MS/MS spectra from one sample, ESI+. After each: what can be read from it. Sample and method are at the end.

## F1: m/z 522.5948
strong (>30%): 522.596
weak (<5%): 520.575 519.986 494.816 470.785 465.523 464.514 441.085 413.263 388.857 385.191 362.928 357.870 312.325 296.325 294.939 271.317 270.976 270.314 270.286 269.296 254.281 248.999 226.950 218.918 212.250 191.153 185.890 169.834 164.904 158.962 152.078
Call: Best ion formula, uncertain: C36H76N+. Eluted at 61 s.

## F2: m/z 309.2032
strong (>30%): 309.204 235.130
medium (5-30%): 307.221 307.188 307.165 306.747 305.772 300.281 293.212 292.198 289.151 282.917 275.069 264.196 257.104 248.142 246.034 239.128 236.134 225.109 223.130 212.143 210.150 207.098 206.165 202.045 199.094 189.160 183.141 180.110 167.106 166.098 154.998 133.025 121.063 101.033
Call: Likely formula C16H30O4 ([M+Na]+, ion C16H30NaO4+). This scan alone may not settle the call. Eluted at 285 s.
Peak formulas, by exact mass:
- 121.063 C6H10NaO+
- 207.098 C10H16NaO3+
- 225.109 C10H18NaO4+ loss of C6H12
- 235.130 C12H20NaO3+ loss of C4H10O
- 309.204 precursor

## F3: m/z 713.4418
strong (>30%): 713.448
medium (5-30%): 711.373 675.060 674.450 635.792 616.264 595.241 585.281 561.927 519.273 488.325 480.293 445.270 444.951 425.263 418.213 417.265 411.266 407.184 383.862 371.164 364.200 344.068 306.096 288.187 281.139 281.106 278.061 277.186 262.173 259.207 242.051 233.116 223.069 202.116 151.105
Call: Best ion formula, uncertain: C36H66NaO12+. This ion alone may not settle the call. Eluted at 320 s.

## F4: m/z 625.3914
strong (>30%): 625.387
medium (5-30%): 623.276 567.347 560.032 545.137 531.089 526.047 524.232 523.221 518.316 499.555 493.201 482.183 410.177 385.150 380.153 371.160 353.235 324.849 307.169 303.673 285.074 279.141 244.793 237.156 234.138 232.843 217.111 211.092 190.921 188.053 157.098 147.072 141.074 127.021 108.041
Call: Best ion formula, uncertain: C32H58NaO10+. This ion alone may not settle the call. Eluted at 323 s.

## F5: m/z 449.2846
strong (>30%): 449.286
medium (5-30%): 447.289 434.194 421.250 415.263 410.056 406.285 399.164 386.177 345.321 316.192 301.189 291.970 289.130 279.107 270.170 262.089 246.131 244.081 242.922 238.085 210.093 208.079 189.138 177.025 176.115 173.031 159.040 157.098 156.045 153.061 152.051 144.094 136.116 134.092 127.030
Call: Best ion formula, uncertain: C24H42NaO6+. This ion alone may not settle the call. Eluted at 328 s.

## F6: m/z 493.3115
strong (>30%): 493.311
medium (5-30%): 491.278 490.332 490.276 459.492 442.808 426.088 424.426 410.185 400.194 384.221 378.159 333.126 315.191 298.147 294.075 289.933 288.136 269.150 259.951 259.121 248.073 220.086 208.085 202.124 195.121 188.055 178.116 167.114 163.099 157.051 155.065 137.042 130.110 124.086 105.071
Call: Best ion formula, uncertain: C26H46NaO7+. This ion alone may not settle the call. Eluted at 328 s.

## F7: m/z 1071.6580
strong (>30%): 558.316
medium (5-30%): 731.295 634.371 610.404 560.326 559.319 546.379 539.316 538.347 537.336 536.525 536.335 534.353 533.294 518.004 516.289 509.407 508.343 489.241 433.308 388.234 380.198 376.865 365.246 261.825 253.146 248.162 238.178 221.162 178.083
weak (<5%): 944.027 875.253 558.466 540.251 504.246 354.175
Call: Best ion formula, uncertain: C56H91N6O14+. This ion alone may not settle the call. Some main peaks are unassigned, so the spectrum may be mixed. Eluted at 355 s.

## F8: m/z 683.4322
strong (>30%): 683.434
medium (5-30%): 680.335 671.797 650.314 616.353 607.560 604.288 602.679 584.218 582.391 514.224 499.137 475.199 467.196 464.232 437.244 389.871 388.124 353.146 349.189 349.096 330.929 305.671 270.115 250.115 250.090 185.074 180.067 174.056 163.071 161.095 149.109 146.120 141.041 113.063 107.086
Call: Best ion formula, uncertain: C35H64NaO11+. This ion alone may not settle the call. Eluted at 369 s.

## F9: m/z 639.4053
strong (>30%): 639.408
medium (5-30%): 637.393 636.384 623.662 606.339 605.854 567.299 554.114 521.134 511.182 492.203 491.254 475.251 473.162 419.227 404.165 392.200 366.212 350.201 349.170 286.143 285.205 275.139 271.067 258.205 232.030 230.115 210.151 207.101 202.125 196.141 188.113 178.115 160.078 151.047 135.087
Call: Best ion formula, uncertain: C33H60NaO10+. This ion alone may not settle the call. Eluted at 372 s.

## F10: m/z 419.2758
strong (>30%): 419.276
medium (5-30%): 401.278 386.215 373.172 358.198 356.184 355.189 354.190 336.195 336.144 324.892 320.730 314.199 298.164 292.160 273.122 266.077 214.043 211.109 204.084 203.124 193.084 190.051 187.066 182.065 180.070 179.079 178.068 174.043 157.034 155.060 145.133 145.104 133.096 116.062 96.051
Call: Best ion formula, uncertain: C23H40NaO5+. This ion alone may not settle the call. Eluted at 384 s.

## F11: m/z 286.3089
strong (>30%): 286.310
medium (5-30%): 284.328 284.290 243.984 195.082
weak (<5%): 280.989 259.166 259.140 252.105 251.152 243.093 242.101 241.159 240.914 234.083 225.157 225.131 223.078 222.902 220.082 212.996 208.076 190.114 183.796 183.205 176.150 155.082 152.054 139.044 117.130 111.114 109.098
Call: Best ion formula, uncertain: C18H40NO+. This scan alone may not settle the call. Eluted at 388 s.

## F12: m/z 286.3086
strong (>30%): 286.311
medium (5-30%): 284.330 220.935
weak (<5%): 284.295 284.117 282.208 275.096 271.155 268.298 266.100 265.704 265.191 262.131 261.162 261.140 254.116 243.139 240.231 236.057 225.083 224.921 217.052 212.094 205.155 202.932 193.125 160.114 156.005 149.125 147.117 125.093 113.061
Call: Best ion formula, uncertain: C18H40NO+. This scan alone may not settle the call. Eluted at 418 s.

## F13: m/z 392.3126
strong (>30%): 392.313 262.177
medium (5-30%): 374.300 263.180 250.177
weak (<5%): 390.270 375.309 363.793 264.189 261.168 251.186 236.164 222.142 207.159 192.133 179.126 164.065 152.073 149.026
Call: Best ion formula, uncertain: C24H42NO3+. This scan alone may not settle the call. Eluted at 445 s.
Peak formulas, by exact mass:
- 236.164 C14H22NO2+
- 262.177 C16H24NO2+
- 392.313 precursor

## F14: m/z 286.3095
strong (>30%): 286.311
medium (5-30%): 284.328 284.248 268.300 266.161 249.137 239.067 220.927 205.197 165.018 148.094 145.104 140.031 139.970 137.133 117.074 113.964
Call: Best ion formula, uncertain: C18H40NO+. This scan alone may not settle the call. Eluted at 448 s.

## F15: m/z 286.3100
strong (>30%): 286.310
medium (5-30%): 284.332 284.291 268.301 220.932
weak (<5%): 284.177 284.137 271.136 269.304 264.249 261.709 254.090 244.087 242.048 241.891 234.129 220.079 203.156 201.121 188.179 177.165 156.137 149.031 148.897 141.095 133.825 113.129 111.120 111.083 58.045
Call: Best ion formula, uncertain: C18H40NO+. This scan alone may not settle the call. Eluted at 480 s.

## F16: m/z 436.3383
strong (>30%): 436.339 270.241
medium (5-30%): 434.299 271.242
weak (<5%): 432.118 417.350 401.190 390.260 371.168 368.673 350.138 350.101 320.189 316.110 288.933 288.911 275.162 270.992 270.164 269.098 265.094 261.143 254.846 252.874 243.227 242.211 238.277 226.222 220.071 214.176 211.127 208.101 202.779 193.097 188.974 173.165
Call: Best ion formula, uncertain: C24H47NNaO4+. This ion alone may not settle the call. Eluted at 513 s.
Peak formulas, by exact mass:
- 242.211 C14H28NO2+
- 270.241 C16H32NO2+
- 436.339 precursor

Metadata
Organism: Cyanobacteria
Instrument: maXis
Preparation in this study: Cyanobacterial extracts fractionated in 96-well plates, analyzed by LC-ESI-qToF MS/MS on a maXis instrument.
Method: LC-ESI-qToF MS/MS, maXis
Dataset: Cyanobacteria
MassIVE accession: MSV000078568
